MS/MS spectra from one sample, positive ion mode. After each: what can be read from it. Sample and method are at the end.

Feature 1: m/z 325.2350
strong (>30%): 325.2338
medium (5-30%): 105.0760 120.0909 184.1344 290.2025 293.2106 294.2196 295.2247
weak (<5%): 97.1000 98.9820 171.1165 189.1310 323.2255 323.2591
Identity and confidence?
The ion is C19H33O4+. A better scan would help confirm this. Observed at 6.5 min.

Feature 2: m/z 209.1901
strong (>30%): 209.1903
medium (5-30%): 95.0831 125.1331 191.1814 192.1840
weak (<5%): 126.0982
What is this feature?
The ion is C14H25O+. A better scan would help confirm this. Observed at 6.6 min.

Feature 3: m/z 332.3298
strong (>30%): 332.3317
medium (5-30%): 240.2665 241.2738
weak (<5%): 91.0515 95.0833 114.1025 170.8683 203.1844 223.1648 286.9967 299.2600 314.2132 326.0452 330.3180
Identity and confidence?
[M]+ of C23H42N; a weak lead is Benzyl-dimethyl-tetradecylammonium, CCCCCCCCCCCCCC[N+](C)(C)Cc1ccccc1 or something close to it. Class: Benzene and substituted derivatives. A better scan would help confirm this. (p = 0.57). Observed at 6.5 min.
Peak assignments: 240.2665 C16H34N+ (loss of C7H8); 332.3317 C23H42N+ (precursor)
Ranked candidates: Benzyl-dimethyl-tetradecylammonium, CCCCCCCCCCCCCC[N+](C)(C)Cc1ccccc1 as [M]+, p=0.57; N-benzylhexadecan-1-amine, CCCCCCCCCCCCCCCCNCc1ccccc1 as [M+H]+, p=0.03; Piptamine(antibiotic), CCCCCCCCCCCCCCCN(C)Cc1ccccc1 as [M+H]+, p=0.03; other, p=0.37

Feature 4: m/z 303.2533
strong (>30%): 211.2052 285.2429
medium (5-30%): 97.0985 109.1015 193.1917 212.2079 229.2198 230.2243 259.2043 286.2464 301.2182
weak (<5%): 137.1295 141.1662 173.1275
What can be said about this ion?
A weak lead: MG 14:0, C17H34O4, [M+H]+. A better scan would help confirm this. (p = 0.53). Observed at 6.6 min.
Peak assignments: 109.1015 C8H13+; 211.2052 C14H27O+ (loss of C3H8O3); 285.2429 C17H33O3+ (loss of H2O)

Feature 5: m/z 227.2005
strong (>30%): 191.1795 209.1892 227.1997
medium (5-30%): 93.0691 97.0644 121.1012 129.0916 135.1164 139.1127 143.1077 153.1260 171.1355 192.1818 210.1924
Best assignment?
[M+H]+ of C14H26O2; a weak lead is delta-Tetradecalactone, CCCCCCCCCC1CCCC(=O)O1 or something close to it. (p = 0.51). Observed at 6.6 min.
Peak assignments: 93.0691 C7H9+; 97.0644 C6H9O+; 121.1012 C9H13+; 129.0916 C7H13O2+ (loss of C7H14); 139.1127 C9H15O+ (loss of C5H12O); 143.1077 C8H15O2+ (loss of C6H12); 153.1260 C10H17O+ (loss of C4H10O); 191.1795 C14H23+ (loss of 2 H2O); 209.1892 C14H25O+ (loss of H2O); 227.1997 C14H27O2+ (precursor)
Ranked candidates for C14H26O2 [M+H]+: delta-Tetradecalactone, CCCCCCCCCC1CCCC(=O)O1, p=0.36; gamma-Tetradecalactone, CCCCCCCCCCC1CCC(=O)O1, p=0.07; 8-heptyloxocan-2-one, CCCCCCCC1CCCCCC(=O)O1, p=0.04; other, p=0.53

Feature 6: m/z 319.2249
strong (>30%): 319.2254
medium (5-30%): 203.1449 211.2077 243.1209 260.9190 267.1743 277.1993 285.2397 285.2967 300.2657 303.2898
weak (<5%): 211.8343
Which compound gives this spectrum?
Tentative composition C20H31O3+. A better scan would help confirm this. Observed at 6.6 min.

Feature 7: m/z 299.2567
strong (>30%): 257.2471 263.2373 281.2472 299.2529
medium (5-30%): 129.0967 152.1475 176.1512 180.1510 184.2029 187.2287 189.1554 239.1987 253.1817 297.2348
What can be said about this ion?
C18H35O3+; most likely C18H34O3 as [M+H]+. No structure assigned. Observed at 6.5 min.

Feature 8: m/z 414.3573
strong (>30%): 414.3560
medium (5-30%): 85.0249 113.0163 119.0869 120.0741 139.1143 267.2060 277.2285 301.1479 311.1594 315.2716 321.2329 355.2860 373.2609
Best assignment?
Tentative composition C24H48NO4+. Observed at 6.5 min.

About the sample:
Species: Homo sapiens
MS platform: maXis
Preparation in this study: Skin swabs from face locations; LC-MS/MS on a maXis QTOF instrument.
Material: facial skin swab
Time: day 14, 0 hours after use
Treatment: Colgate facial cleanser
Project: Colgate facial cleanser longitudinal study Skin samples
Tags: Facial cleanser, skin, temporal
Repository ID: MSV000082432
